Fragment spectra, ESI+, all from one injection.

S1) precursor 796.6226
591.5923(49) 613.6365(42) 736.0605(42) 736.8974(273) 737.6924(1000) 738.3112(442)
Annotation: Ion formula probably C44H88NNaO7P+. This scan alone may not settle the call. Some main peaks are unassigned, so the spectrum may be mixed. Elutes at 23.1 min.

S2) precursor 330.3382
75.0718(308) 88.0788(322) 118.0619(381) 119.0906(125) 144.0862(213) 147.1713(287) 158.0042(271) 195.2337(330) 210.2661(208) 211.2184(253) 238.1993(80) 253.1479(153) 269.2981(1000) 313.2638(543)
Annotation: Ion formula probably C20H44NO2+. Some main peaks are unassigned, so the spectrum may be mixed. Elutes at 23.2 min.

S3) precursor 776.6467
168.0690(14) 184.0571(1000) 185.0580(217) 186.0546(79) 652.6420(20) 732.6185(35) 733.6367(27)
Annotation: Ion formula probably C44H89NO7P+. What was isolated is the M+2 isotope of that ion. Elutes at 23.2 min.

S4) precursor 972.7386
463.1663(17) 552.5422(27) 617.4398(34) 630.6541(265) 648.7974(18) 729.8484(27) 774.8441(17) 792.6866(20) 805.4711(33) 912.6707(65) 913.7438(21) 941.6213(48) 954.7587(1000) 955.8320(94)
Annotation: Ion formula probably C54H102NO13+. This scan alone may not settle the call. Elutes at 23.2 min.

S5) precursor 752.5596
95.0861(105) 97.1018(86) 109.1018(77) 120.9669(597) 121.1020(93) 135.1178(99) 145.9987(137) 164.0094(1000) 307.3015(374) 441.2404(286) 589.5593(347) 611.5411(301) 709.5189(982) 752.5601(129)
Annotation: Ion formula probably C41H80NNaO7P+. This scan alone may not settle the call. Estimated probability 0.73. Elutes at 23.3 min.
Fragment ions: 95.0861: C7H11+; 97.1018: C7H13+; 109.1018: C8H13+; 121.1020: C9H13+; 135.1178: C10H15+; 145.9987: C2H6NNaO3P+; 164.0094: C2H8NNaO4P+; 307.3015: C21H39O+; 441.2404: C21H39NaO6P+; 589.5593: C39H73O3+; 611.5411: C39H72NaO3+; 709.5189: C39H75NaO7P+ (loss of C2H5N); 752.5601: precursor

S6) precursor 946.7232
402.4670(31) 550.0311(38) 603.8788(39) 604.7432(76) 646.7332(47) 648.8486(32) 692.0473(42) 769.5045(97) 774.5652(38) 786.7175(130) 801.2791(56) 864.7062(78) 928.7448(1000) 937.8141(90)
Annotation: Ion formula probably C52H100NO13+. This scan alone may not settle the call. Some main peaks are unassigned, so the spectrum may be mixed. Elutes at 23.3 min.

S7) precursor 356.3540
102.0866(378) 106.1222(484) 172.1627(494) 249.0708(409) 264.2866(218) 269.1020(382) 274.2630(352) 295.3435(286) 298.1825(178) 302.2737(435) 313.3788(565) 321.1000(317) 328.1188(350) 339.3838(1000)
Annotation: The ion is C22H46NO2+. Elutes at 23.3 min.

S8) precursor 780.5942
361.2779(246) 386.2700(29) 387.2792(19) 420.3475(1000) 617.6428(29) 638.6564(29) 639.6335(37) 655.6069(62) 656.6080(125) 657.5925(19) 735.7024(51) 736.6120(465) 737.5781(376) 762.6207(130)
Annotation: Ion formula probably C45H83NO7P+. Elutes at 23.3 min.

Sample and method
Species: Homo sapiens
Instrument: LTQ Orbitrap Velos
Study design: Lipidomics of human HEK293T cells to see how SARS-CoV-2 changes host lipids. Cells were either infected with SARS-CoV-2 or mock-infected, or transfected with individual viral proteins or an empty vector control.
Treatment: viral protein NSP8 plasmid
Time: 48 h
Strain: HEK293T
Material: cells
Study: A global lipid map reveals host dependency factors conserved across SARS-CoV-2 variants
